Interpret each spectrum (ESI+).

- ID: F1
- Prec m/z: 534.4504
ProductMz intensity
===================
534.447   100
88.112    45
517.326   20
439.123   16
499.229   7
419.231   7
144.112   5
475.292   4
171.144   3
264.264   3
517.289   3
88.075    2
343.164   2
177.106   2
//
Low-mass fragments fit 88.112 C5H14N+, 88.075 C4H10NO+. No confident formula. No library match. It comes off at 332 s.

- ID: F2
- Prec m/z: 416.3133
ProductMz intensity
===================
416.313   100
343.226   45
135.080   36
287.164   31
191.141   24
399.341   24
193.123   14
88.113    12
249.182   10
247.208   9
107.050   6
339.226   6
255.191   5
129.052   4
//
Low-mass fragments fit 107.050 C7H7O+, 88.113 C5H14N+. No confident formula. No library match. It comes off at 262 s.

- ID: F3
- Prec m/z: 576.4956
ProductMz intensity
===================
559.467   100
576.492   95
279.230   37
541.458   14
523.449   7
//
Tentative formulas, best first: C34H67NNaO4+ (score 0.11, explains 78%). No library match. It comes off at 230 s.

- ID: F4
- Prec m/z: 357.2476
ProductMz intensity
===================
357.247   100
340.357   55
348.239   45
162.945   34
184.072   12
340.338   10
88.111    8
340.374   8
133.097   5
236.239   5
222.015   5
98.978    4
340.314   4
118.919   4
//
Low-mass fragments fit 133.097 C5H13N2O2+, 88.111 C5H14N+. No confident formula. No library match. It comes off at 312 s.

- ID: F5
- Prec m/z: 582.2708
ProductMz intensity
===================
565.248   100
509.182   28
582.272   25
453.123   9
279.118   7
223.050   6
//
Ion formula probably C29H46NO7P2+. Confidence 0.59. It comes off at 209 s.
Peak assignments: m/z 223.050 C4H17O6P2+; m/z 279.118 C22H15+; m/z 453.123 C21H27O7P2+; m/z 565.248 C29H43O7P2+ loss of NH3; m/z 582.272 C29H46NO7P2+ precursor

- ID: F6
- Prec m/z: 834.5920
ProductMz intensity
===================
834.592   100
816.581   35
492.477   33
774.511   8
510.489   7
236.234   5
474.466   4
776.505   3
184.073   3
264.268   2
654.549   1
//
Tentatively the lipid Hex2Cer 32:1;O2 (C44H83NO13, [M+H]+). Confidence 0.57. It comes off at 316 s.
Peak assignments: m/z 264.268 C18H34N+; m/z 474.466 C32H60NO+; m/z 492.477 C32H62NO2+; m/z 510.489 C32H64NO3+; m/z 774.511 C41H74O13+•; m/z 816.581 C44H82NO12+ loss of H2O; m/z 834.592 C44H84NO13+ precursor

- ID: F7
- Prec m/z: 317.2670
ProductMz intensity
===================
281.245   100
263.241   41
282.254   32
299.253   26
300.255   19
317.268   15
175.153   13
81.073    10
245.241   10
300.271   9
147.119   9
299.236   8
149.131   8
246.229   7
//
Composition C18H37O4+; not identified further. A better scan would help confirm this. It comes off at 193 s.

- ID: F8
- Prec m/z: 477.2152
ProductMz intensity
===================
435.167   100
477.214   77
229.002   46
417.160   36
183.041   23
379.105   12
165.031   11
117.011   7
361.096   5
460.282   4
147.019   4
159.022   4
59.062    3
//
Ion formula probably C22H39O7P2+. Confidence 0.74. It comes off at 237 s.
Peak assignments: m/z 165.031 C5H10O4P+; m/z 229.002 C5H11O6P2+; m/z 361.096 C15H23O6P2+; m/z 379.105 C15H25O7P2+ loss of C7H14; m/z 417.160 C19H31O6P2+ loss of C3H8O; m/z 435.167 C19H33O7P2+ loss of C3H6; m/z 477.214 C22H39O7P2+ precursor

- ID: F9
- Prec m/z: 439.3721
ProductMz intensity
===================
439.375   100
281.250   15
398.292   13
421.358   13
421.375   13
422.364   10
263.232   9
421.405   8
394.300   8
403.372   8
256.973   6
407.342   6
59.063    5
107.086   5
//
Low-mass fragments fit 107.086 C8H11+. No confident formula. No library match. It comes off at 249 s.

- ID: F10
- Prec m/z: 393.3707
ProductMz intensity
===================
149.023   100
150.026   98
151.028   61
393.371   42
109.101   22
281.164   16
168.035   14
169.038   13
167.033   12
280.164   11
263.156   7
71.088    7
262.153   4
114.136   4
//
Ion formula probably C26H49O2+. Another ion of the same compound would help confirm this. Some main peaks are unassigned, so the spectrum may be mixed. It comes off at 276 s.

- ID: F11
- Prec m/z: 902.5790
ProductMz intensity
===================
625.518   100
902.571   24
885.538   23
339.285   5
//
Ion formula probably C45H85NNaO15+. Another ion of the same compound would help confirm this. Confidence 0.82. It comes off at 324 s.
Peak assignments: m/z 625.518 C39H70NaO4+; m/z 902.571 C45H85NNaO15+ precursor

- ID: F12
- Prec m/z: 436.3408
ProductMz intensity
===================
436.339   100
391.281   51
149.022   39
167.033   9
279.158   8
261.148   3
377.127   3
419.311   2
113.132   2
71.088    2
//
Ion formula probably C26H46NO4+. The call may need more than this one scan. Confidence 0.65. It comes off at 229 s.
Peak assignments: m/z 149.022 C8H5O3+; m/z 167.033 C8H7O4+; m/z 279.158 C16H23O4+; m/z 436.339 C26H46NO4+ precursor

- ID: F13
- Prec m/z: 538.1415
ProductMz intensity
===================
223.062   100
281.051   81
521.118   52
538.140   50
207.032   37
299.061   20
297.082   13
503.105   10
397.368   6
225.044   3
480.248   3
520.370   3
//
Neutral losses: NH3 to 521.118, H2O + NH3 to 503.105. No confident formula. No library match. It comes off at 262 s.

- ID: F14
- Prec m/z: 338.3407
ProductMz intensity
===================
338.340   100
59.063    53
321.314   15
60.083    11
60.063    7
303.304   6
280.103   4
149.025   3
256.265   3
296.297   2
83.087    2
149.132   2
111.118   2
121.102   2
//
Composition C22H44NO+; not identified further. It comes off at 216 s.

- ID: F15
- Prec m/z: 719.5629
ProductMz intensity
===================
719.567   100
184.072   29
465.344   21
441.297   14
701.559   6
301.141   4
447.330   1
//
C39H80N2O7P+; most likely C39H79N2O7P as [M+H]+. No structure assigned. A better scan would help confirm this. Confidence 0.81. It comes off at 296 s.
Peak assignments: m/z 184.072 C5H15NO4P+; m/z 441.297 C21H46O7P+; m/z 465.344 C23H50N2O5P+; m/z 701.559 C39H78N2O6P+ loss of H2O; m/z 719.567 C39H80N2O7P+ precursor

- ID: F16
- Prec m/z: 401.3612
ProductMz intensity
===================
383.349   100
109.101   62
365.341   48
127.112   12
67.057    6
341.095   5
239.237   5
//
Ion formula probably C24H49O4+. Another ion of the same compound would help confirm this. Confidence 0.68. It comes off at 219 s.
Peak assignments: m/z 109.101 C8H13+; m/z 127.112 C8H15O+; m/z 239.237 C16H31O+; m/z 365.341 C24H45O2+ loss of 2 H2O

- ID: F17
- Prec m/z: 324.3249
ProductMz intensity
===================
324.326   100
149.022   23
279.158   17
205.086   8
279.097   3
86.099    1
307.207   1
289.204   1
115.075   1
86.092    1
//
Ion formula probably C21H42NO+. Another ion of the same compound would help confirm this. It comes off at 243 s.

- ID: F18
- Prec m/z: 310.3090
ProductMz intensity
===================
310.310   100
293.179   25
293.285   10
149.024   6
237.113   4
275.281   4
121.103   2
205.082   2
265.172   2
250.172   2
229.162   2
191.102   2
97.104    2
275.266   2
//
Ion formula probably C20H40NO+. It comes off at 218 s.

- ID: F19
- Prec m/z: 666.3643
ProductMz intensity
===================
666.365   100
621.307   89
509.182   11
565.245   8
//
Neutral losses: C2H7N to 621.307. Tentative formulas, best first: C29H57NNaO14+ (score 0.12, explains 96%). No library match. It comes off at 282 s.

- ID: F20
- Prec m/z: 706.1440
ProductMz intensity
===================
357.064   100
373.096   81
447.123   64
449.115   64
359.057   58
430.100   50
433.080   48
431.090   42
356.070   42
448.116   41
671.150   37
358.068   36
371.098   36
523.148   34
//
Tentative formulas, best first: C31H32NO16S+ (score 0.16, explains 96%). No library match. It comes off at 285 s.

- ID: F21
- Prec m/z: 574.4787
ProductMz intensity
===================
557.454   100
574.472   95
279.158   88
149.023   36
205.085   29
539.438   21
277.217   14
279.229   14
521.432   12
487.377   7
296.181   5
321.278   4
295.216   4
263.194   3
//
Neutral losses: NH3 to 557.454. Tentative formulas, best first: C34H65NNaO4+ (score 0.13, explains 71%). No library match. It comes off at 235 s.

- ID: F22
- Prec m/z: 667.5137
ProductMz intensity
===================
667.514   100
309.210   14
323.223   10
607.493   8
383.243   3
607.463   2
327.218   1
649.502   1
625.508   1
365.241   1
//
Neutral losses: C2H4O2 to 607.493. Tentative formulas, best first: C40H67N4O4+ (score 0.27, explains 88%); C36H73N2NaO5P+ (score 0.13, explains 92%). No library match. It comes off at 194 s.

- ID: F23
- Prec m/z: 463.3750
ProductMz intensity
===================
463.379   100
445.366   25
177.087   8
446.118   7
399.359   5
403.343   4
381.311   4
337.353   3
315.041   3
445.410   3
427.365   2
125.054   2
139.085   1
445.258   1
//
Neutral losses: H2O to 445.366, CH2O2 + H2O to 399.359. No confident formula. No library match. It comes off at 303 s.

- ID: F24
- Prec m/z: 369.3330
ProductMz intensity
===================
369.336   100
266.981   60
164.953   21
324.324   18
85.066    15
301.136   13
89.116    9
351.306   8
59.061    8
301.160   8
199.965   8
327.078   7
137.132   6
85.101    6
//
Ion formula probably C23H45O3+. Another ion of the same compound would help confirm this. It comes off at 244 s.

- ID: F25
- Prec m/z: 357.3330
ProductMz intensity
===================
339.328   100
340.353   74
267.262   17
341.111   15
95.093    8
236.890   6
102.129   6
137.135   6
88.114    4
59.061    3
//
Ion formula probably C22H45O3+. A better scan would help confirm this. It comes off at 294 s.

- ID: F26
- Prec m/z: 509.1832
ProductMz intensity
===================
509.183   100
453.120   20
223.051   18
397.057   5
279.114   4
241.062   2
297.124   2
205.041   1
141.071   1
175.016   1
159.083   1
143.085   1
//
Reads as metal adduct ion. Confidence 0.66. It comes off at 284 s.

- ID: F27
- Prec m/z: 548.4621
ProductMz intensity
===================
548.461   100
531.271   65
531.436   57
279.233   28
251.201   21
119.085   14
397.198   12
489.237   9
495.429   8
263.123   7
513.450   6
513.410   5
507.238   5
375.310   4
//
Neutral losses: NH3 to 531.436. Low-mass fragments fit 119.085 C9H11+. No confident formula. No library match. It comes off at 204 s.

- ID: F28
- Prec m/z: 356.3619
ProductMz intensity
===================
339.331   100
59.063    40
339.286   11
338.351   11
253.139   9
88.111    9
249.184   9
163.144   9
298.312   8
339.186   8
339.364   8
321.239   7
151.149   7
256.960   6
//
Low-mass fragments fit 151.149 C11H19+, 88.111 C5H14N+. No confident formula. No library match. It comes off at 225 s.

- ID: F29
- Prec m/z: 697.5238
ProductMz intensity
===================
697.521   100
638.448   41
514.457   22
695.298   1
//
Ion formula probably C37H75N2NaO6P+. A better scan would help confirm this. It comes off at 311 s.

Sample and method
Organism: Homo sapiens
Treatment: subcutaneous leptin
Material: serum
Time: baseline
Method: positive mode QTOF
Clinical group: fatty liver disease (NAFLD)
Data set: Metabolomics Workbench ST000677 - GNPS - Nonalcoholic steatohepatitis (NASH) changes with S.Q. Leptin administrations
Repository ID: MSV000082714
